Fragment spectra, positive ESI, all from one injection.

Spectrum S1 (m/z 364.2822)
m/z:57.0705, rel_int:14, label:C4H9+
m/z:59.0609, rel_int:3
m/z:69.0700, rel_int:3, label:C5H9+
m/z:71.0856, rel_int:2, label:C5H11+
m/z:80.9480, rel_int:3
m/z:81.0701, rel_int:4, label:C6H9+
m/z:90.9764, rel_int:12
m/z:93.0697, rel_int:2, label:C7H9+
m/z:95.0855, rel_int:4, label:C7H11+
m/z:107.0851, rel_int:2, label:C8H11+
m/z:109.1011, rel_int:4, label:C8H13+
m/z:121.1008, rel_int:2, label:C9H13+
m/z:123.1167, rel_int:4, label:C9H15+
m/z:149.0229, rel_int:4
m/z:149.1325, rel_int:2, label:C11H17+
m/z:158.9645, rel_int:8
m/z:159.1178, rel_int:3, label:C12H15+
m/z:262.2518, rel_int:2
m/z:364.2820, rel_int:100, label:C20H39NNaO3+ precursor
-> Likely the lipid Cer 20:1;O2 (C20H39NO3, [M+Na]+). Another ion of the same compound would help confirm this. Retention 323 s.

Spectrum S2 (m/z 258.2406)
m/z:56.9653, rel_int:6
m/z:57.0703, rel_int:9, label:C4H9+
m/z:60.0448, rel_int:8, label:C2H6NO+
m/z:69.0703, rel_int:24, label:C5H9+
m/z:71.0858, rel_int:9, label:C5H11+
m/z:81.0700, rel_int:23, label:C6H9+
m/z:83.0857, rel_int:31, label:C6H11+
m/z:84.0889, rel_int:6
m/z:93.0691, rel_int:6, label:C7H9+
m/z:95.0856, rel_int:9, label:C7H11+
m/z:97.1013, rel_int:14, label:C7H13+
m/z:100.9151, rel_int:6
m/z:106.0294, rel_int:6
m/z:107.9875, rel_int:6
m/z:109.1015, rel_int:10, label:C8H13+
m/z:111.1170, rel_int:9, label:C8H15+
m/z:135.1161, rel_int:9, label:C10H15+
m/z:140.0681, rel_int:44
m/z:195.8499, rel_int:6
m/z:205.1957, rel_int:9, label:C15H25+ (loss of 2 H2O + NH3)
m/z:223.2054, rel_int:7, label:C15H27O+ (loss of H2O + NH3)
m/z:225.1339, rel_int:7
m/z:226.1805, rel_int:8
m/z:228.2320, rel_int:43, label:C14H30NO+ (loss of CH2O)
m/z:240.2318, rel_int:29, label:C15H30NO+ (loss of H2O)
m/z:240.2687, rel_int:40
m/z:241.2722, rel_int:8
m/z:258.2429, rel_int:100, label:C15H32NO2+ precursor
-> Best ion formula, uncertain: C15H32NO2+. Retention 269 s.

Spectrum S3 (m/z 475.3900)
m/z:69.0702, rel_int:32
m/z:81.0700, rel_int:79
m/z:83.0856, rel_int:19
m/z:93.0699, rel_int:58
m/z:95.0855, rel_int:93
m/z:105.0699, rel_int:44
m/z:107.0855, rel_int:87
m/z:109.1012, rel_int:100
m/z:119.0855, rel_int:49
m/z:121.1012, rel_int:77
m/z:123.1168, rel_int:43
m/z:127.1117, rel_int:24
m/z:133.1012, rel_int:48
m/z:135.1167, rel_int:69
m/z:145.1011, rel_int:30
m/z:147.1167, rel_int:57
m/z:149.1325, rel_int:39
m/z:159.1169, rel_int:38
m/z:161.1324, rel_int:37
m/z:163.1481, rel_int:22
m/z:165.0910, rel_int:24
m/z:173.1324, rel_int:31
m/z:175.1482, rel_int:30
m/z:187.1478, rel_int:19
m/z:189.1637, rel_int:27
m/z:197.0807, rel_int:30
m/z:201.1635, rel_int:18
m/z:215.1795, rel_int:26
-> By mass alone: 173.1324 C13H17+, 163.1481 C12H19+, 161.1324 C12H17+, 159.1169 C12H15+, 149.1325 C11H17+, 147.1167 C11H15+, 145.1011 C11H13+, 135.1167 C10H15+, 133.1012 C10H13+, 123.1168 C9H15+, 121.1012 C9H13+, 119.0855 C9H11+, 109.1012 C8H13+, 107.0855 C8H11+, 105.0699 C8H9+, 95.0855 C7H11+, 93.0699 C7H9+, 83.0856 C6H11+, 81.0700 C6H9+, 69.0702 C5H9+. Candidate ion formulas, none certain: C29H51N2O3+ 0.41; C34H51O+ 0.11. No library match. Retention 338 s.

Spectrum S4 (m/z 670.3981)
m/z:126.0219, rel_int:100, label:C2H8NO3S+
m/z:159.1172, rel_int:4, label:C12H15+
m/z:161.1330, rel_int:3
m/z:319.2410, rel_int:4, label:C24H31+
m/z:337.2522, rel_int:13, label:C24H33O+
m/z:355.2619, rel_int:7, label:C24H35O2+
m/z:462.2688, rel_int:14
m/z:463.2690, rel_int:4, label:C26H39O7+
m/z:480.2785, rel_int:21, label:C26H42NO5S+
m/z:481.2801, rel_int:9
-> Best ion formula, uncertain: C35H60NO9S+. Retention 265 s.

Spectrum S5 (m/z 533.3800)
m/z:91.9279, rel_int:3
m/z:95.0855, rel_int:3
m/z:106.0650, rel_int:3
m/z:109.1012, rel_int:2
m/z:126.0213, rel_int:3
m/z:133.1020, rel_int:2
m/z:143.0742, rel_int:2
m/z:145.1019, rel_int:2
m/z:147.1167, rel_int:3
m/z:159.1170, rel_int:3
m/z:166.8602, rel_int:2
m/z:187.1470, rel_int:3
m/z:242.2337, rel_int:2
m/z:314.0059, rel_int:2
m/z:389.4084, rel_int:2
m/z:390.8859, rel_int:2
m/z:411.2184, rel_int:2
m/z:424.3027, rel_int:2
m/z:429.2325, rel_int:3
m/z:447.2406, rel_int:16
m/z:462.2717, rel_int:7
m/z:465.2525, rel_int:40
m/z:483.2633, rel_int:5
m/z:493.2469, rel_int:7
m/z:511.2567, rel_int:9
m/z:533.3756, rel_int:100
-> By mass alone: 159.1170 C12H15+, 147.1167 C11H15+, 145.1019 C11H13+, 109.1012 C8H13+, 106.0650 C7H8N+, 95.0855 C7H11+. Formula: undetermined. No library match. Retention 245 s.

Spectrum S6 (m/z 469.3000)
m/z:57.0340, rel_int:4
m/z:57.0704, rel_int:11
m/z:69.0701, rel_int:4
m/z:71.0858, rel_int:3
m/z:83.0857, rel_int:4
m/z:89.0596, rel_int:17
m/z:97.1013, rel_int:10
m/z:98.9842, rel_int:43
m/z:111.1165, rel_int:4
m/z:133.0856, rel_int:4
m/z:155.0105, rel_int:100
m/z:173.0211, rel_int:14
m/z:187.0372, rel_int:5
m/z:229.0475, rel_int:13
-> By mass alone: 97.1013 C7H13+, 89.0596 C4H9O2+, 57.0704 C4H9+. Possible markers: 89.0596 (polyethylene glycol unit). Formula: undetermined. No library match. Retention 351 s.

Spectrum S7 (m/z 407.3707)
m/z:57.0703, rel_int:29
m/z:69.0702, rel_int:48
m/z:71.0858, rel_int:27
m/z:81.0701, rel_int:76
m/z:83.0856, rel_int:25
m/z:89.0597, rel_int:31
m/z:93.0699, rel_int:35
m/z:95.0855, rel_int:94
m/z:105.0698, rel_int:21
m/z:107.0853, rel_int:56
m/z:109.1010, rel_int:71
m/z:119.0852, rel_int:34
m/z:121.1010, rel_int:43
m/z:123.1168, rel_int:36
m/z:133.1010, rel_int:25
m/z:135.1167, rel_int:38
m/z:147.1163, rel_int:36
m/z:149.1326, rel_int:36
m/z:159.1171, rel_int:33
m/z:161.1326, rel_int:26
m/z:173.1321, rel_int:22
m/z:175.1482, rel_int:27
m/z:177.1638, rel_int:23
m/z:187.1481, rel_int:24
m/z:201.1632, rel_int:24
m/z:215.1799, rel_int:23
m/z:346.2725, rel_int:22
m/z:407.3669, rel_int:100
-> By mass alone: 173.1321 C13H17+, 161.1326 C12H17+, 159.1171 C12H15+, 149.1326 C11H17+, 147.1163 C11H15+, 135.1167 C10H15+, 133.1010 C10H13+, 123.1168 C9H15+, 121.1010 C9H13+, 119.0852 C9H11+, 109.1010 C8H13+, 107.0853 C8H11+, 105.0698 C8H9+, 95.0855 C7H11+, 93.0699 C7H9+, 89.0597 C4H9O2+, 83.0856 C6H11+, 81.0701 C6H9+, 71.0858 C5H11+, 69.0702 C5H9+, 57.0703 C4H9+. Possible markers: 89.0597 (polyethylene glycol unit). Formula: undetermined. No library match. Retention 331 s.

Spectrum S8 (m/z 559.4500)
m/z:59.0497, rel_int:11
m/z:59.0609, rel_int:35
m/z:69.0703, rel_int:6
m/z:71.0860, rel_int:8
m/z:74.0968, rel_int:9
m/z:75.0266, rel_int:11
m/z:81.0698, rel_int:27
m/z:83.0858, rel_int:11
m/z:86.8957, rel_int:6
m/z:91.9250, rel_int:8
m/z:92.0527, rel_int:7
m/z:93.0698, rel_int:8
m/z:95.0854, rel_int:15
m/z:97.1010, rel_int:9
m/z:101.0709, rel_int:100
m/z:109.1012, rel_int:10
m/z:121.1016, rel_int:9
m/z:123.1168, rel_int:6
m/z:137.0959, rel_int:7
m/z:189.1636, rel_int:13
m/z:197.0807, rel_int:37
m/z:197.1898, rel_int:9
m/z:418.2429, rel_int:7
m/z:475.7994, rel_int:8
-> By mass alone: 123.1168 C9H15+, 121.1016 C9H13+, 109.1012 C8H13+, 101.0709 C4H9N2O+, 97.1010 C7H13+, 95.0854 C7H11+, 93.0698 C7H9+, 83.0858 C6H11+, 81.0698 C6H9+, 74.0968 C4H12N+, 71.0860 C5H11+, 69.0703 C5H9+, 59.0609 C2H7N2+, 59.0497 C3H7O+. Candidate ion formulas, none certain: C34H59N2O4+ 0.09. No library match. Retention 335 s.

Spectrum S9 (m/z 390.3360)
m/z:57.0704, rel_int:5, label:C4H9+
m/z:58.0656, rel_int:18, label:C3H8N+
m/z:71.0858, rel_int:7, label:C5H11+
m/z:91.0542, rel_int:47, label:C7H7+
m/z:92.0577, rel_int:3
m/z:107.0856, rel_int:2, label:C8H11+
m/z:133.1012, rel_int:2
m/z:145.1010, rel_int:6, label:C11H13+
m/z:147.1167, rel_int:13, label:C11H15+
m/z:148.1201, rel_int:2
m/z:149.0233, rel_int:40
m/z:159.1167, rel_int:2, label:C12H15+
m/z:165.1275, rel_int:2, label:C11H17O+
m/z:167.0338, rel_int:4
m/z:199.1475, rel_int:3, label:C15H19+
m/z:213.1633, rel_int:3, label:C16H21+
m/z:298.2730, rel_int:23, label:C18H36NO2+ (loss of C7H8)
m/z:299.2773, rel_int:4
m/z:307.2407, rel_int:3
m/z:325.2523, rel_int:20
m/z:326.2552, rel_int:8
m/z:335.2373, rel_int:3
m/z:353.2471, rel_int:6
m/z:354.2510, rel_int:2
m/z:355.2638, rel_int:2
m/z:371.2581, rel_int:11
m/z:372.2610, rel_int:4
m/z:390.3366, rel_int:100, label:C25H44NO2+ precursor
-> C25H44NO2+; most likely C25H44NO2 as [M]+. No structure assigned. Retention 288 s.
Possible structures for C25H44NO2 [M]+ (probability): C[N+](C)(CCCCCCCCCCCCCCCC(=O)O)Cc1ccccc1 (in silico): 0.17; COC(=O)CCCCCCCCCCCCCC[N+](C)(C)Cc1ccccc1 (in silico): 0.04; none of these: 0.79

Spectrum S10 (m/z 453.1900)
m/z:81.0699, rel_int:14, label:C6H9+
m/z:93.0699, rel_int:6, label:C7H9+
m/z:95.0854, rel_int:17, label:C7H11+
m/z:105.0696, rel_int:5, label:C8H9+
m/z:107.0854, rel_int:17, label:C8H11+
m/z:119.0851, rel_int:4, label:C9H11+
m/z:121.1009, rel_int:8, label:C9H13+
m/z:123.1166, rel_int:4, label:C9H15+
m/z:133.1014, rel_int:6, label:C10H13+
m/z:145.1011, rel_int:7, label:C11H13+
m/z:147.1170, rel_int:8, label:C11H15+
m/z:149.1318, rel_int:3, label:C11H17+
m/z:159.1166, rel_int:6, label:C12H15+
m/z:161.1329, rel_int:5, label:C12H17+
m/z:173.1321, rel_int:7, label:C13H17+
m/z:175.1482, rel_int:6, label:C13H19+
m/z:177.1624, rel_int:4
m/z:187.1475, rel_int:6, label:C14H19+
m/z:189.1648, rel_int:8, label:C14H21+
m/z:201.1645, rel_int:7, label:C15H21+
m/z:213.1631, rel_int:4, label:C16H21+
m/z:360.0430, rel_int:4
m/z:408.1163, rel_int:4
m/z:408.9241, rel_int:4
m/z:428.3442, rel_int:4
m/z:453.1883, rel_int:100, label:C24H30NaO7+ precursor
-> Best ion formula, uncertain: C24H30NaO7+. This spectrum alone may not be enough to confirm it. Retention 275 s.

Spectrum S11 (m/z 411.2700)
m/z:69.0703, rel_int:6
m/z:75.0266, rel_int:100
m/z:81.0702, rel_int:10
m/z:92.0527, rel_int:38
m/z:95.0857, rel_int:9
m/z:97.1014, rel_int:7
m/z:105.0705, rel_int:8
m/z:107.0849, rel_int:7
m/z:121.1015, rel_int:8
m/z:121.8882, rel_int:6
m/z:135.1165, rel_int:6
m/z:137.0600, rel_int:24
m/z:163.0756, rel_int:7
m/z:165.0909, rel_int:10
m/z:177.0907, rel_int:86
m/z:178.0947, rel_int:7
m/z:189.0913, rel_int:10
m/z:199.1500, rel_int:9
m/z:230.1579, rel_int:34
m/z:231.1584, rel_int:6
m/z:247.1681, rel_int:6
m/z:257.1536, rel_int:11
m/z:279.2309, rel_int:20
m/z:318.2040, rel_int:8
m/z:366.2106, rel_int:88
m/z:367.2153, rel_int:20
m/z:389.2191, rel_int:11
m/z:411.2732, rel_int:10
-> By mass alone: 135.1165 C10H15+, 121.1015 C9H13+, 107.0849 C8H11+, 105.0705 C8H9+, 97.1014 C7H13+, 95.0857 C7H11+, 81.0702 C6H9+, 69.0703 C5H9+. Formula: undetermined. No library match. Retention 264 s.

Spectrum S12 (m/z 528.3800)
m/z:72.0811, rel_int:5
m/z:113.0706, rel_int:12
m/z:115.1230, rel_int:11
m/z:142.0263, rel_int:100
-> By mass alone: 115.1230 C6H15N2+, 113.0706 C5H9N2O+, 72.0811 C4H10N+. Formula: undetermined. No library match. Retention 289 s.

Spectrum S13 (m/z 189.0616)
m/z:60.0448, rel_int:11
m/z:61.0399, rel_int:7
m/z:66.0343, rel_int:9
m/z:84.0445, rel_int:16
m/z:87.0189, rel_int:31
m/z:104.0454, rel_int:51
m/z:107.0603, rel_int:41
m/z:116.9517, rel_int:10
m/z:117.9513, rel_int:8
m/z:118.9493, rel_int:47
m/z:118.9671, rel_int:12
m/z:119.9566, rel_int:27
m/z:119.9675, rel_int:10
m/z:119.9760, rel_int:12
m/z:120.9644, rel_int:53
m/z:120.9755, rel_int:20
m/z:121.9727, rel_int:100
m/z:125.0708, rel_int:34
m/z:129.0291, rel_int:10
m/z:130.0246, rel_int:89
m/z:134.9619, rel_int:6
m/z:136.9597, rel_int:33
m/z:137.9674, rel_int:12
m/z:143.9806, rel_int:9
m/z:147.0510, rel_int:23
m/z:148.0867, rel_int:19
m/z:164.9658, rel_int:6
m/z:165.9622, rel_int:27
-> C5H9N4O4+; most likely C5H8N4O4 as [M+H]+. No structure assigned. Some main peaks are unassigned, so the spectrum may be mixed. Retention 365 s.

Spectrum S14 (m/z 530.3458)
m/z:57.0704, rel_int:6, label:C4H9+
m/z:67.0547, rel_int:5, label:C5H7+
m/z:69.0450, rel_int:53
m/z:69.0701, rel_int:7, label:C5H9+
m/z:71.0859, rel_int:8, label:C5H11+
m/z:81.0700, rel_int:33, label:C6H9+
m/z:93.0699, rel_int:9, label:C7H9+
m/z:95.0854, rel_int:32, label:C7H11+
m/z:103.9623, rel_int:5
m/z:105.0703, rel_int:5, label:C8H9+
m/z:107.0857, rel_int:9, label:C8H11+
m/z:109.1011, rel_int:9, label:C8H13+
m/z:118.1479, rel_int:5
m/z:119.0856, rel_int:12, label:C9H11+
m/z:121.1012, rel_int:6, label:C9H13+
m/z:123.1168, rel_int:9, label:C9H15+
m/z:125.0960, rel_int:6, label:C8H13O+
m/z:131.0618, rel_int:6
m/z:135.1165, rel_int:20, label:C10H15+
m/z:189.1637, rel_int:9, label:C14H21+
m/z:197.0805, rel_int:100, label:C10H13O4+
m/z:197.1901, rel_int:7, label:C13H25O+
m/z:198.0842, rel_int:6
m/z:207.1741, rel_int:8, label:C14H23O+
m/z:231.1014, rel_int:8, label:C14H15O3+
m/z:340.2923, rel_int:9
-> Best ion formula, uncertain: C31H48NO6+. Retention 339 s.

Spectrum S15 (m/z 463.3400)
m/z:57.0704, rel_int:5, label:C4H9+
m/z:69.0702, rel_int:16, label:C5H9+
m/z:71.0860, rel_int:5, label:C5H11+
m/z:81.0701, rel_int:18, label:C6H9+
m/z:83.0859, rel_int:6, label:C6H11+
m/z:93.0701, rel_int:5, label:C7H9+
m/z:95.0857, rel_int:13, label:C7H11+
m/z:109.1012, rel_int:12, label:C8H13+
m/z:119.0854, rel_int:5, label:C9H11+
m/z:120.9661, rel_int:13
m/z:121.1015, rel_int:5, label:C9H13+
m/z:126.0221, rel_int:13
m/z:133.1017, rel_int:7, label:C10H13+
m/z:145.9977, rel_int:4
m/z:149.1327, rel_int:4, label:C11H17+
m/z:165.0550, rel_int:5, label:C9H9O3+
m/z:182.0808, rel_int:5
m/z:195.0032, rel_int:6
m/z:195.0658, rel_int:6, label:C10H11O4+
m/z:237.1119, rel_int:4, label:C13H17O4+
m/z:299.2581, rel_int:27, label:C18H35O3+
m/z:300.2605, rel_int:6
m/z:401.2062, rel_int:22
m/z:419.2159, rel_int:75
m/z:420.2202, rel_int:21
m/z:445.3315, rel_int:100, label:C28H45O4+ (loss of H2O)
m/z:446.3354, rel_int:33
m/z:463.3461, rel_int:13, label:C28H47O5+ precursor
-> Best ion formula, uncertain: C28H47O5+. Retention 298 s.
Possible structures for C28H46O5 [M+H]+ (probability): Hippuristanol, CC1CC2(OC3CC4C5CCC6CC(O)CCC6(C)C5C(O)CC4(C)C3C2(C)O)OC1(C)C: 0.23; CC1(C)CCCC2(OC3CC4C5CCC6CC(O)CCC6(C)C5C(O)CC4(C)C3C2(C)O)O1: 0.11; C=C1CCCC2(C)OCC(C)C3CC(O)(C(=O)CCCCCCC)C(C)(O)C4C(C1)OC2C34: 0.03; none of these: 0.63

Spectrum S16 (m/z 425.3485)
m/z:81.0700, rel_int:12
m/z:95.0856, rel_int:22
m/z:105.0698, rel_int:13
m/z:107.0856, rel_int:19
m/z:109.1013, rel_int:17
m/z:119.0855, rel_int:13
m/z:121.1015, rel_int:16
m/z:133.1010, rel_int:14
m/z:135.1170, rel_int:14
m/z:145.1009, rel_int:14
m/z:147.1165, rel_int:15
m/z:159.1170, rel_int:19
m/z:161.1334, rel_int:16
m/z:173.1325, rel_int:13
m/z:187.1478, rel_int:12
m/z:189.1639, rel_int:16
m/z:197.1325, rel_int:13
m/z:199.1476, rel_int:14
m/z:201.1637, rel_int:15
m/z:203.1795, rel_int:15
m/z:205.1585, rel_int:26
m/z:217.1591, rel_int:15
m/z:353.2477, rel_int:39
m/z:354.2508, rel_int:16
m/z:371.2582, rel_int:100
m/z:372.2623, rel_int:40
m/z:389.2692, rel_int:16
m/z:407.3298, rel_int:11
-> By mass alone: 173.1325 C13H17+, 161.1334 C12H17+, 159.1170 C12H15+, 147.1165 C11H15+, 145.1009 C11H13+, 135.1170 C10H15+, 133.1010 C10H13+, 121.1015 C9H13+, 119.0855 C9H11+, 109.1013 C8H13+, 107.0856 C8H11+, 105.0698 C8H9+, 95.0856 C7H11+, 81.0700 C6H9+. Formula: undetermined. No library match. Retention 249 s.

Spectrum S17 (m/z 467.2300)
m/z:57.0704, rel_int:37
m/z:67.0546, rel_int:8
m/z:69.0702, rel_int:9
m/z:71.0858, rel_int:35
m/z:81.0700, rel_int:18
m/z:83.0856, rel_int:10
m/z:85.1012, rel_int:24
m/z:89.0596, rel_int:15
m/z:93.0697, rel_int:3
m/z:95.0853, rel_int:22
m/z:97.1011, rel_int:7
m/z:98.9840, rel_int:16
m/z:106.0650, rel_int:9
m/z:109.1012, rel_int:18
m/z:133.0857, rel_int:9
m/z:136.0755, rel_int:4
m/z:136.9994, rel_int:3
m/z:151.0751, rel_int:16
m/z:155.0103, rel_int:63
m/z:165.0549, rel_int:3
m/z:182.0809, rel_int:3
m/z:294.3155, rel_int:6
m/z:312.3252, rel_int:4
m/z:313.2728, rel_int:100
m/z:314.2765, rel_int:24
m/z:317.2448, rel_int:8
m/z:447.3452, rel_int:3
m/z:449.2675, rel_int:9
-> By mass alone: 109.1012 C8H13+, 106.0650 C7H8N+, 97.1011 C7H13+, 95.0853 C7H11+, 89.0596 C4H9O2+, 85.1012 C6H13+, 83.0856 C6H11+, 81.0700 C6H9+, 71.0858 C5H11+, 69.0702 C5H9+, 67.0546 C5H7+, 57.0704 C4H9+. Possible markers: 89.0596 (polyethylene glycol unit). Formula: undetermined. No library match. Retention 324 s.

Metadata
Source: Mus musculus
MS platform: Q Exactive
Preparation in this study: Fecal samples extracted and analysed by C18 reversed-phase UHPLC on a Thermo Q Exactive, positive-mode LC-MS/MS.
Sample metadata: time: before sleep disruption; method: C18 RP UHPLC, Q Exactive, positive mode; strain: C57BL/6N; material: feces; treatment: control (no sleep disruption); medium: high-fat diet; latitude and longitude as deposited: 42.06 N, 87.67 W
Title: ONR MouseStudy
